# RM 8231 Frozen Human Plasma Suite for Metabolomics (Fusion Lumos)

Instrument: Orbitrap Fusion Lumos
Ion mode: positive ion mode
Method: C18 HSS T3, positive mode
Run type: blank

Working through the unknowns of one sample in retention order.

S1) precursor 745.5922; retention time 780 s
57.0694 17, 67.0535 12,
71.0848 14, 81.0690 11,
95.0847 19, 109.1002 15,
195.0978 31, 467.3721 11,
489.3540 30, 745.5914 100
By mass alone: 109.1002 C8H13+, 95.0847 C7H11+, 81.0690 C6H9+, 71.0848 C5H11+, 67.0535 C5H7+, 57.0694 C4H9+.

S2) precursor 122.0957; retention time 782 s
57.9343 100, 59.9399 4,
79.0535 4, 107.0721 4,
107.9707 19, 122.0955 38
Best ion formula, uncertain: C8H12N+. Much of the strong signal is not assigned to this ion.

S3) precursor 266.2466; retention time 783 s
55.0539 6 (C4H7+), 57.0695 6 (C4H9+),
67.0537 5 (C5H7+ (loss of C12H25NO)), 69.0695 5 (C5H9+ (loss of C12H23NO)),
84.9589 7, 95.0845 6 (C7H11+ (loss of C10H21NO)),
122.0952 6 (C8H12N+ (loss of C9H20O)), 126.0903 28 (C7H12NO+ (loss of C10H20)),
176.9165 7, 266.2468 100 (C17H32NO+ (precursor))
Best ion formula, uncertain: C17H32NO+. (p = 0.90)

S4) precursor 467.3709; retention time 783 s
57.0693 54 (C4H9+), 67.0536 74 (C5H7+),
71.0848 40 (C5H11+), 81.0692 28 (C6H9+),
83.0847 21 (C6H11+), 85.1003 21 (C6H13+),
95.0846 78 (C7H11+), 109.1002 100 (C8H13+),
173.1156 17 (C9H17O3+), 467.3716 52 (C28H51O5+ (precursor))
Best ion formula, uncertain: C28H51O5+. (p = 0.81)

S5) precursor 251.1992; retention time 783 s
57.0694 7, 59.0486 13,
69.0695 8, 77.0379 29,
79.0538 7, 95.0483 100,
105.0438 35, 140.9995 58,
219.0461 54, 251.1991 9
C16H27O2+; most likely C16H26O2 as [M+H]+. No structure assigned. Much of the strong signal is not assigned to this ion.

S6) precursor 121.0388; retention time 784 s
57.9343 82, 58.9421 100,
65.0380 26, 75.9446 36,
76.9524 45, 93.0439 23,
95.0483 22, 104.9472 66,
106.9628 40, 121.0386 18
Best ion formula, uncertain: C6H5N2O+. This spectrum alone may not be enough to confirm it. Much of the strong signal is not assigned to this ion.

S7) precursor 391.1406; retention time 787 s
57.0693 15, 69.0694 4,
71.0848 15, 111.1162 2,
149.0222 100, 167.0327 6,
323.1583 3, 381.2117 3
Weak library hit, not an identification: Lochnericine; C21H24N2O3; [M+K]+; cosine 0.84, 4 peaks. Ranked ion formulas (unconfirmed): C17H27O8S+, score 0.34; C20H24ClN2O4+, score 0.11. By mass alone: 71.0848 C5H11+, 57.0693 C4H9+.

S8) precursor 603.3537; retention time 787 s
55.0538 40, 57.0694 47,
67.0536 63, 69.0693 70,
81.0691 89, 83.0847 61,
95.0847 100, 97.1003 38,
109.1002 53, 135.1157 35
Ranked ion formulas (unconfirmed): C33H52N2O6P+, score 0.13. By mass alone: 135.1157 C10H15+, 109.1002 C8H13+, 97.1003 C7H13+, 95.0847 C7H11+, 83.0847 C6H11+, 81.0691 C6H9+, 69.0693 C5H9+, 67.0536 C5H7+, 57.0694 C4H9+, 55.0538 C4H7+.

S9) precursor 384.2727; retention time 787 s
57.0694 56 (C4H9+), 71.0848 100 (C5H11+),
85.1004 52 (C6H13+), 103.0381 37 (C4H7O3+),
121.0638 14 (C8H9O+), 133.0637 33 (C9H9O+),
135.0793 19 (C9H11O+), 149.0950 49 (C10H13O+),
177.0898 58 (C11H13O2+), 241.1056 14 (C12H17O5+ (loss of C9H21N))
C21H38NO5+; most likely C21H34O5 as [M+NH4]+. No structure assigned. (p = 0.89)

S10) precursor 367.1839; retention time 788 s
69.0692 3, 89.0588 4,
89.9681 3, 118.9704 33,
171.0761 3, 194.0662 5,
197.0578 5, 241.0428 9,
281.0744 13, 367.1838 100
By mass alone: 89.0588 C4H9O2+, 69.0692 C5H9+.

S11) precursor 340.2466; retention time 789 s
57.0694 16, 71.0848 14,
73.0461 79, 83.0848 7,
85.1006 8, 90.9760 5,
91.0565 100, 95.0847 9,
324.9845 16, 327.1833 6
Best ion formula, uncertain: C19H34NO4+. Much of the strong signal is not assigned to this ion.

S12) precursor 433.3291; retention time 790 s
57.0694 66 (C4H9+), 71.0849 100 (C5H11+),
85.1004 61 (C6H13+), 98.9833 50,
135.9128 5, 149.0220 54 (C8H5O3+),
402.9654 7, 418.9934 17
C27H45O4+; most likely C27H44O4 as [M+H]+. No structure assigned. Class: Benzene and substituted derivatives. (p = 0.90).
Chance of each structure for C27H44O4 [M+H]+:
  14% CC(C)CCCCCCCOC(=O)c1ccccc1C(=O)OCCCCCCC(C)C
  9% 2-O-decyl 1-O-nonyl benzene-1,2-dicarboxylate, CCCCCCCCCCOC(=O)c1ccccc1C(=O)OCCCCCCCCC
  77% something else

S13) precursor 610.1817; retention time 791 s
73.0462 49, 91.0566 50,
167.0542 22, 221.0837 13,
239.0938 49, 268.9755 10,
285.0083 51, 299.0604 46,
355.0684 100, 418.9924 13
Likely siloxane background ion. (p = 0.95)

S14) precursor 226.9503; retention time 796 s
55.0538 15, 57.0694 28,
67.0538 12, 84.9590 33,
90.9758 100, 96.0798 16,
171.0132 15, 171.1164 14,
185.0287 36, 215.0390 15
Not annotated.

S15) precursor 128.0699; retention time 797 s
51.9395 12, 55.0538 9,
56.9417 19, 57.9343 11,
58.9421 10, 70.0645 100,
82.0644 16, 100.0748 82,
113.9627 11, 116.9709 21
Ranked ion formulas (unconfirmed): C6H10NO2+, score 0.52. The first would be C6H9NO2 as [M+H]+. Under C6H10NO2+: main product ions: 100.0748 C5H10NO+, 82.0644 C5H8N+, 70.0645 C4H8N+, 55.0538 C4H7+. Precursor loses CO to 100.0748, CH2O2 to 82.0644.

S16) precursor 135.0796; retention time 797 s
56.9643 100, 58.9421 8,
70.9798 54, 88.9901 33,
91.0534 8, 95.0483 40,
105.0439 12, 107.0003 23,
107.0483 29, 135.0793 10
Best ion formula, uncertain: C9H11O+. Much of the strong signal is not assigned to this ion.

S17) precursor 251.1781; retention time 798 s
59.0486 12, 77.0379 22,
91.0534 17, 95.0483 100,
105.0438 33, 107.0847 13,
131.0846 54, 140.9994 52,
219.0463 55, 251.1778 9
By mass alone: 131.0846 C10H11+, 107.0847 C8H11+, 91.0534 C7H7+, 77.0379 C6H5+, 59.0486 C3H7O+. Often a marker: 91.0534 (benzyl or tropylium); isomers are possible.

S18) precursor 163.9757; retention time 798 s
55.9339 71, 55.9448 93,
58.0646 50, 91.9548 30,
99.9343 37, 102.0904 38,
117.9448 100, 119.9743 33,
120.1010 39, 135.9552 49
Likely inorganic or metal-containing ion. (p = 0.80)

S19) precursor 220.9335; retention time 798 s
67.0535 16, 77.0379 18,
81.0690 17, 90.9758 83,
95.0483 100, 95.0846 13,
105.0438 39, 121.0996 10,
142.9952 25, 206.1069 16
Not annotated.

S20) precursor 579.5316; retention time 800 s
57.0694 100 (C4H9+), 69.0693 24 (C5H9+),
71.0849 86 (C5H11+), 81.0691 36 (C6H9+),
85.1004 53 (C6H13+), 95.0847 54 (C7H11+),
97.1004 23 (C7H13+), 109.1001 33 (C8H13+),
327.0758 29, 579.5306 62 (C37H71O4+ (precursor))
C37H71O4+; most likely C37H72O5 as [M+H-H2O]+. No structure assigned. Class: Glycerolipids. (p = 0.85)

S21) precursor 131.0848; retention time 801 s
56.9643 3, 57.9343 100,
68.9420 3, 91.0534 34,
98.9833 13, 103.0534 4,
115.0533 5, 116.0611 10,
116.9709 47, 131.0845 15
The ion is C10H11+. Much of the strong signal is not assigned to this ion.

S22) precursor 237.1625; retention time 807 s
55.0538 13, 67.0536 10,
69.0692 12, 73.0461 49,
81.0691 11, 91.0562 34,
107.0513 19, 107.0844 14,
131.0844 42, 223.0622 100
Reads as aluminium adduct ion (AlC11H25NONa+). (p = 0.68)

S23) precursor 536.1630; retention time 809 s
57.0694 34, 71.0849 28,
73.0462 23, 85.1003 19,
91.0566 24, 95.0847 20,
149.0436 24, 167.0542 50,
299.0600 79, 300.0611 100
By mass alone: 95.0847 C7H11+, 85.1003 C6H13+, 71.0849 C5H11+, 57.0694 C4H9+.

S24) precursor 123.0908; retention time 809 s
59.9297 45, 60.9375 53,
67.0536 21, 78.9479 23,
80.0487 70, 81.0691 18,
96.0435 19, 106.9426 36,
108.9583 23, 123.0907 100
Best ion formula, uncertain: C7H11N2+. This spectrum alone may not be enough to confirm it.

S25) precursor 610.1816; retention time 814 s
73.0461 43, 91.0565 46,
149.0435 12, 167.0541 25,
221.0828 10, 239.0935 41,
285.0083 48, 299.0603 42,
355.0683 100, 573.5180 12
Likely siloxane background ion. (p = 0.95)

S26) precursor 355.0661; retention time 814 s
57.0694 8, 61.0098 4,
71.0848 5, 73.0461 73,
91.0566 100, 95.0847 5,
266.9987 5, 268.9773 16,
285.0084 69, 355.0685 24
Likely siloxane background ion. (p = 0.95)

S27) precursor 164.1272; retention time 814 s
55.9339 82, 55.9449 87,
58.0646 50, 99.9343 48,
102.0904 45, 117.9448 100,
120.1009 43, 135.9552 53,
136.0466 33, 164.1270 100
C7H18NO3+; most likely C7H18NO3 as [M]+. No structure assigned. Much of the strong signal is not assigned to this ion.

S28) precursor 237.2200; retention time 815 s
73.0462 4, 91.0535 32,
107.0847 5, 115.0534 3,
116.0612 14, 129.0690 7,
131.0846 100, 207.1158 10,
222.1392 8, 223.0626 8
Best ion formula, uncertain: C16H29O+. Another ion of the same compound would help confirm this. Much of the strong signal is not assigned to this ion.

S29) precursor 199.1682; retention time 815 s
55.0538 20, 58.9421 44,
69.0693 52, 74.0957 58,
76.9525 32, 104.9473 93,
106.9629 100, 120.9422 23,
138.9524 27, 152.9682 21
C12H23O2+; most likely C12H22O2 as [M+H]+. No structure assigned. Much of the strong signal is not assigned to this ion.

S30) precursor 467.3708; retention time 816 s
57.0693 48 (C4H9+), 67.0536 59 (C5H7+),
71.0848 35 (C5H11+), 81.0690 24 (C6H9+),
83.0846 18 (C6H11+), 85.1003 22 (C6H13+),
95.0846 58 (C7H11+), 109.1001 100 (C8H13+),
173.1156 16 (C9H17O3+), 467.3704 41 (C28H51O5+ (precursor))
Best ion formula, uncertain: C28H51O5+. (p = 0.81)

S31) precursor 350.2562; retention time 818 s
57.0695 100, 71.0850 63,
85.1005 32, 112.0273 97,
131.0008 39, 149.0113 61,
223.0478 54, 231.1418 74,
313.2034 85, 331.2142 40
By mass alone: 85.1005 C6H13+, 71.0850 C5H11+, 57.0695 C4H9+.

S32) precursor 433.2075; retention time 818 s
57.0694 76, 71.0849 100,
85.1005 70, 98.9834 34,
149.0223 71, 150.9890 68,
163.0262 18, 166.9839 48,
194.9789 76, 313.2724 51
By mass alone: 85.1005 C6H13+, 71.0849 C5H11+, 57.0694 C4H9+.

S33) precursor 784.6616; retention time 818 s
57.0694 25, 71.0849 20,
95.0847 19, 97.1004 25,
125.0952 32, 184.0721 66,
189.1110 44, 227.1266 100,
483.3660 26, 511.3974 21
By mass alone: 125.0952 C8H13O+, 97.1004 C7H13+, 95.0847 C7H11+, 71.0849 C5H11+, 57.0694 C4H9+.

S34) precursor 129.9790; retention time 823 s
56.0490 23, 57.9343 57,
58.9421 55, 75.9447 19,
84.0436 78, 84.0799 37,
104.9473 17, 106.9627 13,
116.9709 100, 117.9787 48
Reads as nickel adduct ion (NiC3H6NO+). (p = 0.87)
